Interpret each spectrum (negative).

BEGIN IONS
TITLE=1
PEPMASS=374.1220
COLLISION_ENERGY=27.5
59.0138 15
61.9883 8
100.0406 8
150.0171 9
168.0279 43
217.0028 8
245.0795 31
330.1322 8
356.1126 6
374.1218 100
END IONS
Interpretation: Mass differences fit H2O to 356.1126, CO2 to 330.1322, C5H7NO3 to 245.0795. Small ions: 100.0406 C4H6NO2-, 59.0138 C2H3O2-.

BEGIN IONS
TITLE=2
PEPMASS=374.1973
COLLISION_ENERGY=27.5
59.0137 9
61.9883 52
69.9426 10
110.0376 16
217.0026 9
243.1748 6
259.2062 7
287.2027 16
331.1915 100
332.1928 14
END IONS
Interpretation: Ion formula probably C21H28NO5-. Estimated probability 0.58.

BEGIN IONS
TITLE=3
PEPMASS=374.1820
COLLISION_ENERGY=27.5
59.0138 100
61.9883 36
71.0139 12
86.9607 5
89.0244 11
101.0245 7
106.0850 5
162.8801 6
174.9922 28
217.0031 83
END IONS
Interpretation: Small ions: 101.0245 C4H5O3-, 89.0244 C3H5O3-, 71.0139 C3H3O2-, 59.0138 C2H3O2-.

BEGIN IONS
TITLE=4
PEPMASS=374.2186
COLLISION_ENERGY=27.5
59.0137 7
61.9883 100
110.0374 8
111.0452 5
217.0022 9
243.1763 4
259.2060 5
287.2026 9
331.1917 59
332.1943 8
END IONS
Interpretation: Ion formula probably C18H32NO7-. Estimated probability 0.79.

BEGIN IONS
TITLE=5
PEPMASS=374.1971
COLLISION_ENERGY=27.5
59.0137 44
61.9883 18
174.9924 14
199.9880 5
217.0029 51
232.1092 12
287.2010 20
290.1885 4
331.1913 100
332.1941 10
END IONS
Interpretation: Ion formula probably C21H28NO5-. Estimated probability 0.58.

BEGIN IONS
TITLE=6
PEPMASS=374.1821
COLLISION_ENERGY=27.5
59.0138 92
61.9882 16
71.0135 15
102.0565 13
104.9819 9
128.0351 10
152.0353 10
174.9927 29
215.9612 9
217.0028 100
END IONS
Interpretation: Small ions: 128.0351 C5H6NO3-, 102.0565 C4H8NO2-, 71.0135 C3H3O2-, 59.0138 C2H3O2-.

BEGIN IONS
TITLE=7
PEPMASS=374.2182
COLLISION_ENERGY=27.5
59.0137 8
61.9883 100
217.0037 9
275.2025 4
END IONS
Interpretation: Formula candidates: C18H32NO7- (63% of fragment height). Small ions: 59.0137 C2H3O2-.

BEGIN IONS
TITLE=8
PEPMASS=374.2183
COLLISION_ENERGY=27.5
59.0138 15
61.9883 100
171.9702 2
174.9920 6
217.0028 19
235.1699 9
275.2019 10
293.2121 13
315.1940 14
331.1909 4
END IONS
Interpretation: Formula candidates: C18H32NO7- (38% of fragment height). Small ions: 59.0138 C2H3O2-.

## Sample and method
Organism listed for the study: Sagittaria trifolia
Mass spectrometer: Q Exactive
Data set: Reference metabolome of Sagittaria trifolia, several tissues, redundant spectra removed
